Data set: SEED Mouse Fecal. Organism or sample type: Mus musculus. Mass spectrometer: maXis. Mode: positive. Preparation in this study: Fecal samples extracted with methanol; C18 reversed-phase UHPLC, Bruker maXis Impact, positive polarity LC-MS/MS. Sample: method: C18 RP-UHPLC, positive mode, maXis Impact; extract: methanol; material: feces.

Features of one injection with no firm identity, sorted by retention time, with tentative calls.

{"spectrum_id": "F1", "retention_time_s": 358, "selected_ion_mz": 260.0740, "mass_to_charge": [175.0444, 200.0699, 203.0400, 212.0701, 216.0473, 228.0477, 230.0272, 245.0502, 246.0535, 260.0741], "relInt": [8, 8, 28, 6, 20, 5, 13, 100, 11, 7], "annotation": ["", "C12H10NO2+", "", "C13H10NO2+", "C12H10NOS+", "C13H10NOS+", "C12H8NO2S+", "", "", "C14H14NO2S+ precursor"]}
Annotation: C14H14NO2S+; most likely C14H13NO2S as [M+H]+. No structure assigned. Confidence 0.88.

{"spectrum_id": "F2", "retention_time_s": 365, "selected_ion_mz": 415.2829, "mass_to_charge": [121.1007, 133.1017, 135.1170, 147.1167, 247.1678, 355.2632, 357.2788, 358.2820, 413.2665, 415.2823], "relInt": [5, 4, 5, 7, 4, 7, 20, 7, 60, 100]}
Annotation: The ion is C24H40NaO4+.

{"spectrum_id": "F3", "retention_time_s": 370, "selected_ion_mz": 582.3438, "mass_to_charge": [128.0492, 146.0597, 147.0630, 174.0546, 175.0578, 192.0650, 193.0686, 245.1530, 355.2638, 356.2675], "relInt": [3, 100, 12, 62, 10, 81, 10, 4, 59, 19], "annotation": ["", "C9H8NO+", "", "C10H8NO2+", "", "C10H10NO3+", "", "C16H21O2+", "C24H35O2+", ""]}
Annotation: Tentative composition C34H48NO7+. Another ion of the same compound would help confirm this. Confidence 0.56.

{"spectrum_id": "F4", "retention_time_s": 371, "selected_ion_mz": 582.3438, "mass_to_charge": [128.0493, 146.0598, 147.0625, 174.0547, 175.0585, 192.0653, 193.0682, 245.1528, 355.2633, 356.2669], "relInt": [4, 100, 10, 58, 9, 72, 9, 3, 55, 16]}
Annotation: Formula candidates: C34H48NO7+ 0.24. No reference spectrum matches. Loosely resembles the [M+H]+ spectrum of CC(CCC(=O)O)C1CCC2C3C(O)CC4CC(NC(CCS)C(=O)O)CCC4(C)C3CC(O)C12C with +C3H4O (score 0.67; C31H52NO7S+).

{"spectrum_id": "F5", "retention_time_s": 371, "selected_ion_mz": 647.5121, "mass_to_charge": [95.0854, 109.1005, 135.1154, 161.1321, 243.2092, 261.2226, 279.2318, 280.2355, 297.2423, 298.2465], "relInt": [7, 6, 6, 5, 7, 24, 100, 18, 36, 8], "annotation": ["C7H11+", "C8H13+", "C10H15+", "C12H17+", "C18H27+", "C18H29O+", "C18H31O2+", "", "C18H33O3+", ""]}
Annotation: Tentative composition C36H71O9+. Confidence 0.57.

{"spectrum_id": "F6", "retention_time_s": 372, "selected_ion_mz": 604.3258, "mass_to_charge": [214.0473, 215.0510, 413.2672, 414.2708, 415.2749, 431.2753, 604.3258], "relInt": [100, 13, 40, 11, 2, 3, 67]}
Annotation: Tentative composition C34H47NNaO7+. Confidence 0.64.
Candidates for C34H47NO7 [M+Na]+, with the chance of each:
- 23% CC(CCC(=O)O)C1CCC2C3C(O)CC4CC(OC(=O)CC5C(=O)Nc6ccccc65)CCC4(C)C3CC(O)C12C (in silico)
- 77% something else

{"spectrum_id": "F7", "retention_time_s": 374, "selected_ion_mz": 647.5110, "mass_to_charge": [109.1001, 121.1019, 123.1168, 161.1310, 243.2113, 261.2200, 262.2233, 279.2320, 280.2364, 297.2424], "relInt": [5, 5, 6, 5, 7, 20, 6, 100, 21, 26], "annotation": ["C8H13+", "C9H13+", "C9H15+", "C12H17+", "C18H27+", "C18H29O+", "", "C18H31O2+", "", "C18H33O3+"]}
Annotation: Tentative composition C36H71O9+. Confidence 0.57.

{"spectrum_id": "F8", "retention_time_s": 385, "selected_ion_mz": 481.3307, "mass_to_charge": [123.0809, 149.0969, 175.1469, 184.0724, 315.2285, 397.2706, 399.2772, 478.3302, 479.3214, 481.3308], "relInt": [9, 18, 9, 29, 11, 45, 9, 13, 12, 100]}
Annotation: No formula scored well. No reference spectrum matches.

{"spectrum_id": "F9", "retention_time_s": 396, "selected_ion_mz": 351.2530, "mass_to_charge": [111.0410, 123.0426, 124.0487, 149.0587, 150.0557, 165.0877, 325.3675, 349.1892, 349.2313, 351.2487], "relInt": [7, 100, 8, 6, 6, 6, 6, 32, 12, 8], "annotation": ["", "", "", "C9H9O2+", "", "", "", "", "", "C21H35O4+ precursor"]}
Annotation: C21H35O4+; most likely C21H34O4 as [M+H]+. No structure assigned. A better scan would help confirm this. Confidence 0.72.

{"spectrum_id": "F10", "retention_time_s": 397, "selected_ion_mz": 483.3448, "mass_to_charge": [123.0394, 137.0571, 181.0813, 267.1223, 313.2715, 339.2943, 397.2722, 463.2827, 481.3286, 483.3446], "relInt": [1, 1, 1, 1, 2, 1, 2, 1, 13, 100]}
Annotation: Formula candidates: C26H47N2O6+ 0.14. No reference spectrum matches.

{"spectrum_id": "F11", "retention_time_s": 397, "selected_ion_mz": 424.3424, "mass_to_charge": [85.0287, 107.0860, 109.1027, 149.0956, 149.1326, 150.1003, 175.1102, 189.1270, 203.1431, 424.3409], "relInt": [31, 7, 6, 100, 6, 10, 8, 22, 8, 34], "annotation": ["C4H5O2+", "C8H11+", "", "C10H13O+", "C11H17+", "", "C12H15O+", "C13H17O+", "C14H19O+", "C25H46NO4+ precursor"]}
Annotation: Likely the lipid CAR 18:2 (C25H46NO4, [M]+). A better scan would help confirm this. Confidence 0.84.

{"spectrum_id": "F12", "retention_time_s": 404, "selected_ion_mz": 299.2580, "mass_to_charge": [81.0703, 83.0854, 93.0701, 95.0852, 107.0850, 109.1011, 119.0845, 121.1004, 133.1014, 147.1170], "relInt": [63, 45, 43, 100, 37, 68, 32, 42, 41, 40], "annotation": ["C6H9+", "C6H11+", "C7H9+", "C7H11+", "C8H11+", "C8H13+", "C9H11+", "C9H13+", "C10H13+", "C11H15+"]}
Annotation: C18H35O3+; most likely C18H34O3 as [M+H]+. No structure assigned. Class: Fatty Acyls. Confidence 0.79.
Candidates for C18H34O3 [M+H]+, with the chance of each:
- 46% 9-Oxooctadecanoic acid, CCCCCCCCCC(=O)CCCCCCCC(=O)O
- 5% 10-Oxooctadecanoic acid, CCCCCCCCC(=O)CCCCCCCCC(=O)O
- 4% FA 18:1+1O, CCCCCCCCC1OC1CCCCCCCC(=O)O
- 45% something else

{"spectrum_id": "F13", "retention_time_s": 411, "selected_ion_mz": 453.3164, "mass_to_charge": [115.0368, 123.0407, 137.0584, 165.0904, 209.0772, 315.1874, 317.2430, 361.2715, 397.2751, 453.3130], "relInt": [11, 7, 4, 5, 8, 3, 6, 4, 3, 100], "annotation": ["", "", "", "C10H13O2+", "C9H14NaO4+", "", "", "", "", "C24H46NaO6+ precursor"]}
Annotation: Tentative composition C24H46NaO6+. A better scan would help confirm this. Confidence 0.79.
Candidates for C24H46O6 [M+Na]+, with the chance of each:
- 20% Sorbitan stearate, CCCCCCCCCCCCCCCCCC(=O)OCC(O)C1OCC(O)C1O
- 80% something else

{"spectrum_id": "F14", "retention_time_s": 412, "selected_ion_mz": 480.3448, "mass_to_charge": [86.0973, 104.1066, 124.9988, 166.0635, 181.0255, 184.0731, 240.1004, 317.2450, 343.2200, 480.3448], "relInt": [22, 92, 57, 16, 31, 84, 36, 68, 21, 100], "annotation": ["C5H12N+", "C5H14NO+", "C2H6O4P+", "", "C5H10O5P+", "", "", "C21H33O2+", "C15H36O6P+", "C24H51NO6P+ precursor"]}
Annotation: C24H51NO6P+; most likely C24H50NO6P as [M+H]+. No structure assigned. Class: Glycerophospholipids. Confidence 0.94.

{"spectrum_id": "F15", "retention_time_s": 425, "selected_ion_mz": 495.3090, "mass_to_charge": [95.0845, 98.9841, 123.0402, 124.0375, 155.0096, 156.0124, 173.0190, 181.0824, 229.0462, 495.3075], "relInt": [11, 32, 6, 6, 100, 6, 12, 6, 9, 23], "annotation": ["C7H11+", "H4O4P+", "", "", "C3H8O5P+", "", "C3H10O6P+", "", "", "C24H48O8P+ precursor"]}
Annotation: C24H48O8P+; most likely C24H47O8P as [M+H]+. No structure assigned. Class: Glycerophospholipids. Confidence 0.92.

{"spectrum_id": "F16", "retention_time_s": 434, "selected_ion_mz": 324.2892, "mass_to_charge": [67.0554, 79.0547, 81.0696, 93.0707, 95.0855, 107.0850, 109.0998, 119.0863, 306.2784, 307.2648], "relInt": [30, 25, 75, 31, 100, 20, 31, 22, 46, 20], "annotation": ["C5H7+", "C6H7+", "C6H9+", "C7H9+", "C7H11+", "C8H11+", "C8H13+", "C9H11+", "C20H36NO+", "C20H35O2+"]}
Annotation: C20H38NO2+; most likely C20H37NO2 as [M+H]+. No structure assigned. Confidence 0.98.

{"spectrum_id": "F17", "retention_time_s": 460, "selected_ion_mz": 326.3048, "mass_to_charge": [81.0701, 83.0857, 93.0690, 95.0850, 107.0839, 109.1006, 121.1009, 135.1166, 308.2934, 309.2775], "relInt": [21, 24, 21, 40, 24, 19, 17, 33, 100, 62], "annotation": ["C6H9+", "C6H11+", "C7H9+", "C7H11+", "C8H11+", "C8H13+", "C9H13+", "C10H15+", "C20H38NO+", "C20H37O2+"]}
Annotation: Tentatively the lipid NAE 18:1 (C20H39NO2, [M+H]+). Confidence 0.51.

{"spectrum_id": "F18", "retention_time_s": 481, "selected_ion_mz": 281.2462, "mass_to_charge": [81.0699, 83.0849, 93.0693, 95.0853, 105.0691, 109.1013, 119.0856, 121.1012, 133.1009, 147.1156], "relInt": [66, 47, 53, 100, 52, 57, 70, 55, 67, 47], "annotation": ["C6H9+", "C6H11+", "C7H9+", "C7H11+", "C8H9+", "C8H13+", "C9H11+", "C9H13+", "C10H13+", "C11H15+"]}
Annotation: Tentatively the lipid FA 18:1;O (C18H34O3, [M+H-H2O]+). Confidence 0.56.

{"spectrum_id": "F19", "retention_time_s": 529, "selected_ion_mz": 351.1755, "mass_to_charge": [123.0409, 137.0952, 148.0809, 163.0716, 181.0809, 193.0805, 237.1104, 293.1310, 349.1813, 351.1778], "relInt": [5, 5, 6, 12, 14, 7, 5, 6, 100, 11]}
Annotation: Tentative composition C17H28NaO6+. This spectrum alone may not be enough to confirm it. Much of the strong signal is not assigned to this ion.

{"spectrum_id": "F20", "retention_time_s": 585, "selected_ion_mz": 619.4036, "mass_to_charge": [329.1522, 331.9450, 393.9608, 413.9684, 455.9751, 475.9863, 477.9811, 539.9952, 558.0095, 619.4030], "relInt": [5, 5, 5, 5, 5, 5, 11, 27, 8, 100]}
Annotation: Tentative composition C39H55O6+. This spectrum alone may not be enough to confirm it.

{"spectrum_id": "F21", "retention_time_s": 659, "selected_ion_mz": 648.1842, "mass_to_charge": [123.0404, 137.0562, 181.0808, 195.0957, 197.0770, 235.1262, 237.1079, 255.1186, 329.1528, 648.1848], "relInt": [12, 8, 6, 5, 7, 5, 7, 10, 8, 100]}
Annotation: No formula scored well. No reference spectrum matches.

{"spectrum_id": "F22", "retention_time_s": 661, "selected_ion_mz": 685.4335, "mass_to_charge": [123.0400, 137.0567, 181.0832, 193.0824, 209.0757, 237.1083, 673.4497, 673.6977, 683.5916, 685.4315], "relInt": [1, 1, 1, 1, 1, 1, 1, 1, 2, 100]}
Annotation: The ion is C42H63NaO4P+. Another ion of the same compound would help confirm this.

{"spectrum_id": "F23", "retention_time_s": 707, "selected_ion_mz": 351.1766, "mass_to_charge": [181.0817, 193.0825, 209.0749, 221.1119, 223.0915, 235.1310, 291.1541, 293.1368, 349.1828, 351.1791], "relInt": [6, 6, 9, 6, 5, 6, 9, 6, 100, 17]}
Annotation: Tentative composition C17H28NaO6+. This spectrum alone may not be enough to confirm it. Much of the strong signal is not assigned to this ion.

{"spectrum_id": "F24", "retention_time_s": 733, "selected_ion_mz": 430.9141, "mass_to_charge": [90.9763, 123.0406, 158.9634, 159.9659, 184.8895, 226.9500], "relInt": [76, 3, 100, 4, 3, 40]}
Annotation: Likely inorganic or metal-containing ion. Confidence 0.80.

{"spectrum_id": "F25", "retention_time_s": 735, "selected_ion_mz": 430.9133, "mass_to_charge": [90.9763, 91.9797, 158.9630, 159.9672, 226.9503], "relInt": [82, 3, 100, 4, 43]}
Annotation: Likely inorganic or metal-containing ion. Confidence 0.80.

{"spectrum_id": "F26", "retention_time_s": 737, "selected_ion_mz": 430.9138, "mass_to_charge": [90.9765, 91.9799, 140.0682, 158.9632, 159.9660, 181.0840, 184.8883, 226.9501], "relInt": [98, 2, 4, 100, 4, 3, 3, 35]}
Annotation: Likely inorganic or metal-containing ion. Confidence 0.80.

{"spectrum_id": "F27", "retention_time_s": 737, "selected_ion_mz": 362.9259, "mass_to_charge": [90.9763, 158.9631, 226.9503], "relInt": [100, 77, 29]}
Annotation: Likely inorganic or metal-containing ion. Confidence 0.80.

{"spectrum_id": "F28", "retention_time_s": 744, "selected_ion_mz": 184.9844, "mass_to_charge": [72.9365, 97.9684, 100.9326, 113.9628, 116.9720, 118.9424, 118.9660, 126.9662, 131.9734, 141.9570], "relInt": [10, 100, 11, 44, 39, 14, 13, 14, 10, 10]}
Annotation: Likely inorganic or metal-containing ion. Confidence 0.80.

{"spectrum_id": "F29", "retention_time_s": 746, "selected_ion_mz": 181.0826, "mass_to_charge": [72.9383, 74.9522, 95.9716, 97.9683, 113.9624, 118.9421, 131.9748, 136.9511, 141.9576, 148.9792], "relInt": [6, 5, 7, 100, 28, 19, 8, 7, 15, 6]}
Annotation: Likely inorganic or metal-containing ion. Confidence 0.80.
